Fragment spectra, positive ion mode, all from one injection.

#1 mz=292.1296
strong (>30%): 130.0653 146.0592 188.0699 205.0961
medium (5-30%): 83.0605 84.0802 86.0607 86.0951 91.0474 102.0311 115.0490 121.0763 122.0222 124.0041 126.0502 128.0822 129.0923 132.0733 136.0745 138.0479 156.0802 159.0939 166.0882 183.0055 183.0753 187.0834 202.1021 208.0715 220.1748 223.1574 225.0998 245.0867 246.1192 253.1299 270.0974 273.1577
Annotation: Likely formula C14H17N3O4 ([M+H]+, ion C14H18N3O4+). Class: Carboxylic acids and derivatives. tR 78 s.
Peaks:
  83.0605 C4H7N2+
  84.0802 C5H10N+
  86.0607 C4H8NO+
  86.0951 C5H12N+
  115.0490 C4H7N2O2+
  121.0763 C7H9N2+
  122.0222 C6H4NO2+
  128.0822 C5H10N3O+
  130.0653 C9H8N+
  136.0745 C8H10NO+
  146.0592 C9H8NO+
  156.0802 C11H10N+
  183.0753 C8H11N2O3+
  188.0699 C11H10NO2+
  205.0961 C11H13N2O2+ loss of C3H5NO2
  208.0715 C9H10N3O3+ loss of C5H8O
Possible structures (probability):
  NC(CO)C(=O)NC(Cc1c[nH]c2ccccc12)C(=O)O as [M+H]+ (38%)
  CC(NNC(Cc1c[nH]c2ccccc12)C(=O)O)C(=O)O as [M+H]+ (13%)
  2-(ethenoxycarbonylamino)-3-(1H-indol-3-yl)propanoic acid, C=COC(=O)NC(Cc1c[nH]c2ccccc12)C(=O)O as [M+NH4]+ (4%)
  something else (45%)

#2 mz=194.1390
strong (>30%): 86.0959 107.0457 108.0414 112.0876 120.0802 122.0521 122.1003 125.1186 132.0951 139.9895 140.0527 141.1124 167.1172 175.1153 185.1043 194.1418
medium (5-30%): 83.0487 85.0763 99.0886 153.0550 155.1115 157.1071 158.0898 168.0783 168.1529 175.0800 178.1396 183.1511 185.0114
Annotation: Small ions: 86.0959 C5H12N+, 85.0763 C4H9N2+. tR 78 s.

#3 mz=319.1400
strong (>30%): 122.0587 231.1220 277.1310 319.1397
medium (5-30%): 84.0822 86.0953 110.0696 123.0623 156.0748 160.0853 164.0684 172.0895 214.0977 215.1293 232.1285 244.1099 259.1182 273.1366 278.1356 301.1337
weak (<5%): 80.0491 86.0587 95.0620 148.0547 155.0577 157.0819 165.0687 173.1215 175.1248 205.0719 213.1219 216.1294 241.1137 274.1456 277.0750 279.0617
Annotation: Likely formula C15H18N4O4 ([M+H]+, ion C15H19N4O4+). tR 79 s.
Peaks:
  80.0491 C5H6N+
  86.0953 C5H12N+
  160.0853 C9H10N3+
  164.0684 C7H8N4O+•
  214.0977 C12H12N3O+
  215.1293 C12H15N4+
  231.1220 C12H15N4O+ loss of C3H4O3
  259.1182 C13H15N4O2+ loss of C2H4O2
  319.1397 C15H19N4O4+ precursor
Possible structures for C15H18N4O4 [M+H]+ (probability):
  CC(=O)c1cccn1CCC(=O)NC(Cc1cnc[nH]1)C(=O)O (in silico) (17%)
  something else (83%)

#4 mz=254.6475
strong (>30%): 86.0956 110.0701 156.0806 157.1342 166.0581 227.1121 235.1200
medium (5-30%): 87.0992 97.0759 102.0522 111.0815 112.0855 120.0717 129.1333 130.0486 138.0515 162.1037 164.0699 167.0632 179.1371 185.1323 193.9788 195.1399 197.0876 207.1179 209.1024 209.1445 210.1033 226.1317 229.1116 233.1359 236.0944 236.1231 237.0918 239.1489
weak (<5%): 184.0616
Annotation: No annotation. tR 79 s.

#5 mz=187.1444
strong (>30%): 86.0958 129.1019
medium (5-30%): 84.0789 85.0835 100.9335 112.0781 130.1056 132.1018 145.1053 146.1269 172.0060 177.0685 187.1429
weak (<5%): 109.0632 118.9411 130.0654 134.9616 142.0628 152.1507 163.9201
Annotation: Likely formula C9H18N2O2 ([M+H]+, ion C9H19N2O2+). A better scan would help confirm this. tR 79 s.
Peaks:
  86.0958 C5H12N+
  129.1019 C6H13N2O+ loss of C3H6O
  132.1018 C6H14NO2+ loss of C3H5N
  187.1429 C9H19N2O2+ precursor

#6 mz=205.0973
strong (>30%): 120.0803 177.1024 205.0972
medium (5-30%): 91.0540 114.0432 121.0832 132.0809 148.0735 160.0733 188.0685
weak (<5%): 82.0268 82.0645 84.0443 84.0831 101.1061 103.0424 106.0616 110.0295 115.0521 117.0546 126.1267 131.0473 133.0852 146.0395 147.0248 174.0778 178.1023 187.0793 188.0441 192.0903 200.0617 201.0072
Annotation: [M+H]+ of C11H12N2O2; a weak lead is O=C1CNC(=O)C(Cc2ccccc2)N1 or something close to it. Class: Carboxylic acids and derivatives. tR 80 s.
Peaks:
  82.0645 C5H8N+
  91.0540 C7H7+
  132.0809 C9H10N+ loss of C2H3NO2
  177.1024 C10H13N2O+ loss of CO
  205.0972 C11H13N2O2+ precursor
Possible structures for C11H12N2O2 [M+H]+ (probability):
  O=C1CNC(=O)C(Cc2ccccc2)N1 (55%)
  something else (45%)

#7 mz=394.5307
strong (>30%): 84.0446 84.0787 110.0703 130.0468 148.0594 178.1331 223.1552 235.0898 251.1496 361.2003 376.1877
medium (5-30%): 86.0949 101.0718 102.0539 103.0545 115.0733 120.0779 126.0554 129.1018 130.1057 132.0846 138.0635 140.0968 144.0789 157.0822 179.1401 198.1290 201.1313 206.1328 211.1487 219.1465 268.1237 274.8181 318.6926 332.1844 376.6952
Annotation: Small ions: 126.0554 C6H8NO2+, 102.0539 C4H8NO2+, 101.0718 C4H9N2O+, 84.0446 C4H6NO+. tR 84 s.

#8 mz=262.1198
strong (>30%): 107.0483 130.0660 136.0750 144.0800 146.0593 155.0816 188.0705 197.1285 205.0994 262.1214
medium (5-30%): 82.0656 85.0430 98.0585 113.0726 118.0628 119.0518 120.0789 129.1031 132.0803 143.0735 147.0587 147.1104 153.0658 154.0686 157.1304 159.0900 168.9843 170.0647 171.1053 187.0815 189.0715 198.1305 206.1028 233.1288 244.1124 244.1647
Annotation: Best ion formula, uncertain: C13H16N3O3+. A better scan would help confirm this. tR 85 s.
Peaks:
  82.0656 C5H8N+
  98.0585 C5H8NO+
  107.0483 C7H7O+
  130.0660 C9H8N+
  132.0803 C9H10N+
  136.0750 C8H10NO+
  143.0735 C10H9N+•
  144.0800 C10H10N+
  146.0593 C9H8NO+
  153.0658 C7H9N2O2+
  155.0816 C7H11N2O2+
  159.0900 C10H11N2+
  188.0705 C11H10NO2+ loss of C2H6N2O
Possible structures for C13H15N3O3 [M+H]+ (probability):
  Glycyl-tryptophan, NCC(=O)NC(Cc1c[nH]c2ccccc12)C(=O)O (31%)
  3-(1H-indol-3-yl)-2-(methylcarbamoylamino)propanoic acid, CNC(=O)NC(Cc1c[nH]c2ccccc12)C(=O)O (6%)
  something else (63%)

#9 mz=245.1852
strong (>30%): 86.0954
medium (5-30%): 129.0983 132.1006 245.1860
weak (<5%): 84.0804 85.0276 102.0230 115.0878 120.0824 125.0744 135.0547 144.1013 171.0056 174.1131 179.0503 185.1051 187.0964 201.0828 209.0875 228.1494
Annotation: [M+H]+ of C12H24N2O3; a weak lead is Leucylleucine, CC(C)CC(N)C(=O)NC(CC(C)C)C(=O)O or something close to it. Class: Carboxylic acids and derivatives. tR 86 s.
Peaks:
  85.0276 C4H5O2+
  86.0954 C5H12N+
  132.1006 C6H14NO2+
  245.1860 C12H25N2O3+ precursor
Possible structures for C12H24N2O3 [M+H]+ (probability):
  Leucylleucine, CC(C)CC(N)C(=O)NC(CC(C)C)C(=O)O (53%)
  H-Leu-Ile-OH, CCC(C)C(NC(=O)C(N)CC(C)C)C(=O)O (5%)
  H-Ile-Leu-OH, CCC(C)C(N)C(=O)NC(CC(C)C)C(=O)O (4%)
  Isoleucylisoleucine, CCC(C)C(N)C(=O)NC(C(=O)O)C(C)CC (3%)
  something else (35%)

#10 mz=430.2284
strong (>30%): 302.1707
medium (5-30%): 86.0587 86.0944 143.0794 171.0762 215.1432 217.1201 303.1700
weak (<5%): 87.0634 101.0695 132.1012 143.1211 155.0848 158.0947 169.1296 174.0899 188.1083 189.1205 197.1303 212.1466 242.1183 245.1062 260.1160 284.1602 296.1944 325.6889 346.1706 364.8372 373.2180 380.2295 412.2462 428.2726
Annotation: Likely formula C18H31N5O7 ([M+H]+, ion C18H32N5O7+). Class: Carboxylic acids and derivatives. A better scan would help confirm this. tR 86 s.
Peaks:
  171.0762 C7H11N2O3+
  215.1432 C15H19O+
  302.1707 C13H24N3O5+
  303.1700 C17H23N2O3+
Possible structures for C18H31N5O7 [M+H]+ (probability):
  CC(C)CC(NC(=O)CN)C(=O)N1CC(O)CC1C(=O)NCC(=O)NC(C)C(=O)O (in silico) (8%)
  CCC(C)C(NC(=O)CN)C(=O)N1CC(O)CC1C(=O)NCC(=O)NC(C)C(=O)O (in silico) (3%)
  something else (89%)

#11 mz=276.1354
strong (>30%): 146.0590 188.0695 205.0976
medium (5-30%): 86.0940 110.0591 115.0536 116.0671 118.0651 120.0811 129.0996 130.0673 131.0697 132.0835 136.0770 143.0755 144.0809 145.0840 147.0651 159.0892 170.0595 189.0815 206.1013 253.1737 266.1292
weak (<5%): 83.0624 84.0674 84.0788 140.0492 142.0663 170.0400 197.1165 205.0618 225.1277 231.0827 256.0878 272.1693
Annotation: [M+H]+ of C14H17N3O3; a weak lead is Alanyl-tryptophan, CC(N)C(=O)NC(Cc1c[nH]c2ccccc12)C(=O)O or something close to it. Class: Carboxylic acids and derivatives. tR 87 s.
Peaks:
  110.0591 C6H8NO+
  115.0536 C9H7+
  118.0651 C8H8N+
  131.0697 C6H11O3+
  140.0492 C10H6N+
  144.0809 C10H10N+
  146.0590 C9H8NO+
  170.0595 C11H8NO+
  188.0695 C11H10NO2+ loss of C3H8N2O
  205.0976 C11H13N2O2+ loss of C3H5NO
Possible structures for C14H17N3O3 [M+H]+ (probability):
  Alanyl-tryptophan, CC(N)C(=O)NC(Cc1c[nH]c2ccccc12)C(=O)O (55%)
  CNCC(=O)NC(Cc1c[nH]c2ccccc12)C(=O)O (4%)
  something else (41%)

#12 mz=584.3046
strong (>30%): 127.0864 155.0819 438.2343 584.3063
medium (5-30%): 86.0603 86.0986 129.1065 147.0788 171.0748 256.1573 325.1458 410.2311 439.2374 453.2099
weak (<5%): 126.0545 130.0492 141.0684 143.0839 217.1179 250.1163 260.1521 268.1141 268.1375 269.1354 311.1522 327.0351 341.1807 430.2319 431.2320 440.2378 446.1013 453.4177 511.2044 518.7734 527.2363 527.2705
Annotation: Likely formula C25H41N7O9 ([M+H]+, ion C25H42N7O9+). A better scan would help confirm this. tR 89 s.
Peaks:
  86.0603 C4H8NO+
  126.0545 C6H8NO2+
  127.0864 C6H11N2O+
  130.0492 C5H8NO3+
  141.0684 C11H9+
  143.0839 C11H11+
  155.0819 C7H11N2O2+
  256.1573 C16H20N2O+•
  311.1522 C22H19N2+
  325.1458 C9H21N6O7+
  430.2319 C23H32N3O5+
  438.2343 C20H32N5O6+
  527.2705 C24H39N4O9+ loss of CH3N3
  584.3063 C25H42N7O9+ precursor

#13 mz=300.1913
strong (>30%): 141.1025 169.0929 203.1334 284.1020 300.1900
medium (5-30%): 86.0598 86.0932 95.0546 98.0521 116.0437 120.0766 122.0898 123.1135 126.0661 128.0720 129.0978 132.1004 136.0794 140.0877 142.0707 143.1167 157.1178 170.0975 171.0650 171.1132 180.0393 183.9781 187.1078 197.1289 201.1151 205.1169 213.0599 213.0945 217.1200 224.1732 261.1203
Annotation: Best ion formula, uncertain: C14H26N3O4+. Much of the strong signal is not assigned to this ion. tR 90 s.

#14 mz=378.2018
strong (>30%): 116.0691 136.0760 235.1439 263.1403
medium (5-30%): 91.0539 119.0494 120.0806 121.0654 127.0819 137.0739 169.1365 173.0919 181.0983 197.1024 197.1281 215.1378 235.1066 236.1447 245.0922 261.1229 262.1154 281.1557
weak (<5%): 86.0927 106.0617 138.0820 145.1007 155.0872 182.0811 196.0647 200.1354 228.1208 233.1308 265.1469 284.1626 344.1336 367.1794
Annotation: [M+H]+ of C19H27N3O5; a weak lead is Tyr-Val-Pro, CC(C)C(NC(=O)C(N)Cc1ccc(O)cc1)C(=O)N1CCCC1C(=O)O or something close to it. Class: Carboxylic acids and derivatives. tR 91 s.
Peaks:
  91.0539 C7H7+
  116.0691 C5H10NO2+
  119.0494 C8H7O+
  121.0654 C8H9O+
  136.0760 C8H10NO+
  145.1007 C11H13+
  173.0919 C7H13N2O3+
  197.1281 C10H17N2O2+
  215.1378 C10H19N2O3+
  235.1066 C12H15N2O3+
  235.1439 C13H19N2O2+
  245.0922 C13H13N2O3+
  261.1229 C14H17N2O3+
  284.1626 C18H22NO2+ loss of CH6N2O3
Possible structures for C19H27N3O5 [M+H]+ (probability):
  Tyr-Val-Pro, CC(C)C(NC(=O)C(N)Cc1ccc(O)cc1)C(=O)N1CCCC1C(=O)O (66%)
  Val-Tyr-Pro, CC(C)C(N)C(=O)NC(Cc1ccc(O)cc1)C(=O)N1CCCC1C(=O)O (6%)
  something else (28%)

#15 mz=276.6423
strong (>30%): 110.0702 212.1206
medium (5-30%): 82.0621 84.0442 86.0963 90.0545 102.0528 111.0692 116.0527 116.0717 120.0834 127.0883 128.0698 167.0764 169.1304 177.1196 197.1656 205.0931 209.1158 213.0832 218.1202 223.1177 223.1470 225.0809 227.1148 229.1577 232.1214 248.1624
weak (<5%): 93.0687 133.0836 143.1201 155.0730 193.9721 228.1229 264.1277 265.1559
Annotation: Not annotated. tR 93 s.

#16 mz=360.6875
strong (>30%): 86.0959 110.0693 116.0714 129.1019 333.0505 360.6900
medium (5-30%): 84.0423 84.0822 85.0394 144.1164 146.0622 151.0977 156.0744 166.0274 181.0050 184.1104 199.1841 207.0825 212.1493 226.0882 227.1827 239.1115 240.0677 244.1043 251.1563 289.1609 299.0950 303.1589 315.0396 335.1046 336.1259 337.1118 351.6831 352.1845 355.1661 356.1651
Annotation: Small ions: 116.0714 C5H10NO2+, 86.0959 C5H12N+, 85.0394 C3H5N2O+. tR 94 s.

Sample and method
Study organism: Homo sapiens
MS platform: maXis
Study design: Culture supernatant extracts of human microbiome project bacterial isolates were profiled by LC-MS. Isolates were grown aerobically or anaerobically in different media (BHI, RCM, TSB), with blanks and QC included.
Run details: extract: SPE, 100% methanol elution; strain: Bacteroides sp. 3 1 19; material: culture supernatant; medium: reinforced clostridial medium; setting: aerobic; method: C18 reverse phase, positive ESI, maXis Impact HD
Dataset: HMP cultures full set
